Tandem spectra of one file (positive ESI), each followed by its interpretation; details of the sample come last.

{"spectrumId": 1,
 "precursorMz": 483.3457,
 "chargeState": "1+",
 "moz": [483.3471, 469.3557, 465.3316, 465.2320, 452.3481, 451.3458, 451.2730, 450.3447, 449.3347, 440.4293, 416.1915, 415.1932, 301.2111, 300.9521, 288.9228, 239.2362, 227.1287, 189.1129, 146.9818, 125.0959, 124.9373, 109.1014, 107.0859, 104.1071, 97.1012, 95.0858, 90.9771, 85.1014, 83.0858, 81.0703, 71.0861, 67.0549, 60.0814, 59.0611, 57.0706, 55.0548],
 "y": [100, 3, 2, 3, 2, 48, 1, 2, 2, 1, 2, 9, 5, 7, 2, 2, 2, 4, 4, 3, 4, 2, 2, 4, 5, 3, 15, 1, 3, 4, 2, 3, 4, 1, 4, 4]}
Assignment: By mass alone: 104.1071 C5H14NO+, 97.1012 C7H13+, 95.0858 C7H11+, 83.0858 C6H11+, 81.0703 C6H9+, 67.0549 C5H7+, 60.0814 C3H10N+, 57.0706 C4H9+, 55.0548 C4H7+. No formula scored well. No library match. It comes off at 628 s. Collision energy 40.

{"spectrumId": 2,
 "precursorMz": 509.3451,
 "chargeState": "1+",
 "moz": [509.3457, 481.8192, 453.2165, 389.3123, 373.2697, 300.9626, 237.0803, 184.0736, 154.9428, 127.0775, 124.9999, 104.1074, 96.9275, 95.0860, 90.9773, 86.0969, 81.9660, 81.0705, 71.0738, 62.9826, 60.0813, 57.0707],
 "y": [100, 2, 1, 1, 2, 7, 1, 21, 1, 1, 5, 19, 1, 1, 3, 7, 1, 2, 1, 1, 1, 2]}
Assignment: By mass alone: 104.1074 C5H14NO+, 95.0860 C7H11+, 86.0969 C5H12N+, 81.0705 C6H9+, 60.0813 C3H10N+. Commonly read as 104.1074 (choline), though other structures fit. No formula scored well. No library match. It comes off at 610 s. Collision energy 40.

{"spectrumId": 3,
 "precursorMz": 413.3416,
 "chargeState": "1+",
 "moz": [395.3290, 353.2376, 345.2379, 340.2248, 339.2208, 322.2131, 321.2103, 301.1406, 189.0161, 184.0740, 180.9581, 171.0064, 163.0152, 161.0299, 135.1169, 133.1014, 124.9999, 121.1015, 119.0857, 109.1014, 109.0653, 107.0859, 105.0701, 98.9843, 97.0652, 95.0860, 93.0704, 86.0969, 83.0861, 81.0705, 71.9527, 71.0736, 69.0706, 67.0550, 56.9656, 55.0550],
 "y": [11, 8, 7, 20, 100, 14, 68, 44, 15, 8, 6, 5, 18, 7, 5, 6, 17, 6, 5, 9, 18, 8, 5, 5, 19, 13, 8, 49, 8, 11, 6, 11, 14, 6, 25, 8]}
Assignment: By mass alone: 133.1014 C10H13+, 121.1015 C9H13+, 109.1014 C8H13+, 109.0653 C7H9O+, 107.0859 C8H11+, 97.0652 C6H9O+, 95.0860 C7H11+, 93.0704 C7H9+, 86.0969 C5H12N+, 83.0861 C6H11+, 81.0705 C6H9+, 69.0706 C5H9+, 67.0550 C5H7+. No formula scored well. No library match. The spectrum may be mixed. It comes off at 617 s. Collision energy 40.

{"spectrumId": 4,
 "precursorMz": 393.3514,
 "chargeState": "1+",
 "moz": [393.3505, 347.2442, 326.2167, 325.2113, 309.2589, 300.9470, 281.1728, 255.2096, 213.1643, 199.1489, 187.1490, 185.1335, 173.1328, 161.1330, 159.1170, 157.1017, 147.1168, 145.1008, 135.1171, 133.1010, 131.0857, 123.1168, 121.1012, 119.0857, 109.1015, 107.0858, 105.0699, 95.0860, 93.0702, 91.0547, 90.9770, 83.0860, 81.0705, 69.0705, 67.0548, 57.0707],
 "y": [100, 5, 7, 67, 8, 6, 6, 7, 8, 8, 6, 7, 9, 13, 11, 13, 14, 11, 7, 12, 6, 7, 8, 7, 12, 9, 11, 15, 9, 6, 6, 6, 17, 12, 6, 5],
 "assignment": ["precursor", "", "", "", "C23H33+ (loss of C6H12)", "", "", "", "C16H21+", "C15H19+", "C14H19+", "C14H17+", "C13H17+", "C12H17+", "C12H15+", "C12H13+", "C11H15+", "C11H13+", "C10H15+", "C10H13+", "C10H11+", "C9H15+", "C9H13+", "C9H11+", "C8H13+", "C8H11+", "C8H9+", "C7H11+", "C7H9+", "C7H7+", "", "C6H11+", "C6H9+", "C5H9+", "C5H7+", "C4H9+"]}
Assignment: Ion formula probably C29H45+. Another ion of the same compound would help confirm this. The spectrum may be mixed. It comes off at 618 s. Collision energy 40.

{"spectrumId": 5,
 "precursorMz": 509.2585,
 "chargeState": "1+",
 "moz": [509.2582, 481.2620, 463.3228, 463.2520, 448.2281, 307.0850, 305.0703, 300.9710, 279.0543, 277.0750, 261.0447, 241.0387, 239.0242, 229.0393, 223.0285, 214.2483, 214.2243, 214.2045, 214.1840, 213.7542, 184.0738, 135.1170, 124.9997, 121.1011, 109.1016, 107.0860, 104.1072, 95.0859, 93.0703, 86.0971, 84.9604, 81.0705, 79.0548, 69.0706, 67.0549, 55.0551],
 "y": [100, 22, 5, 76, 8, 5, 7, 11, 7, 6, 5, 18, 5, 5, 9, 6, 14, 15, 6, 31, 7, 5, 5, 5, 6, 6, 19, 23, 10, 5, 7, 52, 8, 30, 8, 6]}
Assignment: By mass alone: 135.1170 C10H15+, 121.1011 C9H13+, 109.1016 C8H13+, 107.0860 C8H11+, 104.1072 C5H14NO+, 95.0859 C7H11+, 93.0703 C7H9+, 86.0971 C5H12N+, 81.0705 C6H9+, 79.0548 C6H7+, 69.0706 C5H9+, 67.0549 C5H7+. Commonly read as 104.1072 (choline), though other structures fit. No formula scored well. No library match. It comes off at 628 s. Collision energy 40.

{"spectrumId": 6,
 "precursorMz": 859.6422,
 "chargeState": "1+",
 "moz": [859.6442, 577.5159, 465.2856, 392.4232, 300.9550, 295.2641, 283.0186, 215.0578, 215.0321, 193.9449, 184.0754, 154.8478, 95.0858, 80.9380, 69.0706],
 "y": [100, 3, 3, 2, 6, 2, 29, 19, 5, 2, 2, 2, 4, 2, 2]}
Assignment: By mass alone: 95.0858 C7H11+, 69.0706 C5H9+. No formula scored well. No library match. It comes off at 629 s. Collision energy 40.

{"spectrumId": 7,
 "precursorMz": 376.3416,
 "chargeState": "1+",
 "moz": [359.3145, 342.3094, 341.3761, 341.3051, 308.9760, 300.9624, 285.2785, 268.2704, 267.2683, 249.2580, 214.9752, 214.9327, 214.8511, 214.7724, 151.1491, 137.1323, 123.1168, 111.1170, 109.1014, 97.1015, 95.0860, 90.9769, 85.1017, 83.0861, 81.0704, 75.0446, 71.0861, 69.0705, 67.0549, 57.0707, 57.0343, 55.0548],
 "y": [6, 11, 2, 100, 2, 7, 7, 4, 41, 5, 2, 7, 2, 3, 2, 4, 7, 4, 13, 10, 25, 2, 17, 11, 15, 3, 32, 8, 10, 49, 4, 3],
 "assignment": ["", "", "", "C21H41O3+ (loss of H2O + NH3)", "", "", "", "", "C18H35O+", "C18H33+", "", "", "", "", "", "", "C9H15+", "", "C8H13+", "C7H13+", "C7H11+", "", "C6H13+", "C6H11+", "C6H9+", "", "C5H11+", "C5H9+", "C5H7+", "C4H9+", "", ""]}
Assignment: A weak lead: MG 18:0, C21H42O4, [M+NH4]+. It comes off at 639 s. Collision energy 40.

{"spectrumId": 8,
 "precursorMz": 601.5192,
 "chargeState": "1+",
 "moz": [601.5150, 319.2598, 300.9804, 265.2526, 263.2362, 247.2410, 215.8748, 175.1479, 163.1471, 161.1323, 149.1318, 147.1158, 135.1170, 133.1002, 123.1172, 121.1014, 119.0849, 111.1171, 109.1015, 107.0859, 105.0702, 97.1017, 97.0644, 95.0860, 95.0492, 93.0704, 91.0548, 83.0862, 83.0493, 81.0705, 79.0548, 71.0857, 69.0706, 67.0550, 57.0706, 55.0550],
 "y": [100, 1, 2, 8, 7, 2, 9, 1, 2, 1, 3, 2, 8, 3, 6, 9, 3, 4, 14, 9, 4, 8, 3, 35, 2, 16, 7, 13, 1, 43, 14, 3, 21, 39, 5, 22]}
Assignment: Ranked ion formulas (unconfirmed): C39H69O4+ (score 0.89, explains 83%). Top candidate: [M+H]+ of C39H68O4. Under C39H69O4+: fragment formulas: 265.2526 C18H33O+, 135.1170 C10H15+, 123.1172 C9H15+, 121.1014 C9H13+, 119.0849 C9H11+, 111.1171 C8H15+, 109.1015 C8H13+, 107.0859 C8H11+, 105.0702 C8H9+, 97.1017 C7H13+, 97.0644 C6H9O+, 95.0860 C7H11+, 93.0704 C7H9+, 91.0548 C7H7+, 83.0862 C6H11+, 81.0705 C6H9+, 79.0548 C6H7+, 71.0857 C5H11+, 69.0706 C5H9+, 67.0550 C5H7+, 57.0706 C4H9+, 55.0550 C4H7+. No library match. It comes off at 626 s. Collision energy 40.

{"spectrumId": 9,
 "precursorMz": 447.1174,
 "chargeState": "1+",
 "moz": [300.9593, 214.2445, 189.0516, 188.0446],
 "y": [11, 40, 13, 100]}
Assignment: Ion formula probably C22H25KNaO6+. Another ion of the same compound would help confirm this. The spectrum may be mixed. It comes off at 628 s. Collision energy 40.

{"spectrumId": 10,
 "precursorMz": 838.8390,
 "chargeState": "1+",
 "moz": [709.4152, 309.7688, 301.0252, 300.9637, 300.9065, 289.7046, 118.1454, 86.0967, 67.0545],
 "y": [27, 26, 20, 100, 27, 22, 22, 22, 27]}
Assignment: By mass alone: 86.0967 C5H12N+, 67.0545 C5H7+. Commonly read as 86.0967 (leucine or isoleucine immonium), though other structures fit. No formula scored well. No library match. It comes off at 616 s. Collision energy 40.

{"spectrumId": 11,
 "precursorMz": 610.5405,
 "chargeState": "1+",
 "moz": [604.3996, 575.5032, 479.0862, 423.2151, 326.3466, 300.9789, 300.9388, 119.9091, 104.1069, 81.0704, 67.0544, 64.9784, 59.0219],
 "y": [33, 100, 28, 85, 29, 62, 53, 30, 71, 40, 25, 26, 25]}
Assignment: Ion formula probably C37H72NO5+. It comes off at 618 s. Collision energy 40.

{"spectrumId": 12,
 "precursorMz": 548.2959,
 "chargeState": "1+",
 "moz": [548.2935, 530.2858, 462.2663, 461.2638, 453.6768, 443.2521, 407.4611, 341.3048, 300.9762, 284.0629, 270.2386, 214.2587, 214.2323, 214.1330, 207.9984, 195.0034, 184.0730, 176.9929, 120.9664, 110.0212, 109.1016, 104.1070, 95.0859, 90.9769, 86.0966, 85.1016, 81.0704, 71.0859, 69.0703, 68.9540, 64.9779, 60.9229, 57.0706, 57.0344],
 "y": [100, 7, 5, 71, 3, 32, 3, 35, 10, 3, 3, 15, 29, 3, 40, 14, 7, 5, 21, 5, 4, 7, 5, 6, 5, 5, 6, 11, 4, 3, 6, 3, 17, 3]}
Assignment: Losses from the precursor: H2O to 530.2858. By mass alone: 109.1016 C8H13+, 104.1070 C5H14NO+, 95.0859 C7H11+, 86.0966 C5H12N+, 85.1016 C6H13+, 81.0704 C6H9+, 71.0859 C5H11+, 69.0703 C5H9+. No formula scored well. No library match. It comes off at 627 s. Collision energy 40.

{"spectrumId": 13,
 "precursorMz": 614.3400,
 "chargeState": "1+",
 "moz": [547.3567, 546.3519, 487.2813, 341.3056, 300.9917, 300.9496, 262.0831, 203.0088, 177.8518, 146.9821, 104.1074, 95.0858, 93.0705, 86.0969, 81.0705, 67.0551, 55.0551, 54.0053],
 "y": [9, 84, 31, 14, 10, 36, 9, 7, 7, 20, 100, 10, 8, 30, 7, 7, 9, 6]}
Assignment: By mass alone: 104.1074 C5H14NO+, 95.0858 C7H11+, 93.0705 C7H9+, 86.0969 C5H12N+, 81.0705 C6H9+. Commonly read as 104.1074 (choline), 86.0969 (leucine or isoleucine immonium), though other structures fit. No formula scored well. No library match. The spectrum may be mixed. It comes off at 632 s. Collision energy 40.

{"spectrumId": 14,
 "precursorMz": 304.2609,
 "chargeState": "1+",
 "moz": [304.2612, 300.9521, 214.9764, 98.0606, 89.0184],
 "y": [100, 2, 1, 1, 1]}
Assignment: Ion formula probably C18H35NNaO+. Possibly formed in the source. It comes off at 622 s. Collision energy 40.

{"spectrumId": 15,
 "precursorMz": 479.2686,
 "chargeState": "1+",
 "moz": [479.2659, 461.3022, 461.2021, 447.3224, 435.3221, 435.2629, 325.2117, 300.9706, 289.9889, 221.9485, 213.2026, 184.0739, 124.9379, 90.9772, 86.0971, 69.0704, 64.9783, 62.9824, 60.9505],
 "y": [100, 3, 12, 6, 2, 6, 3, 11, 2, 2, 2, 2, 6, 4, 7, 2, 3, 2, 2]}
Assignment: By mass alone: 86.0971 C5H12N+, 69.0704 C5H9+. No formula scored well. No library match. The spectrum may be mixed. It comes off at 608 s. Collision energy 40.

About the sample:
Sample origin: Triticum aestivum
Instrument: Thermo Q Exactive HF-X Orbitrap
This injection: material: grain; strain: Zhoumai 22; method: positive polarity, C18; extract: 80% methanol; chromatography: Reversed phase; Thermo Hypersil GOLD C18 (100 x 2.1mm, 1.9um); cultivar: ZM22
Data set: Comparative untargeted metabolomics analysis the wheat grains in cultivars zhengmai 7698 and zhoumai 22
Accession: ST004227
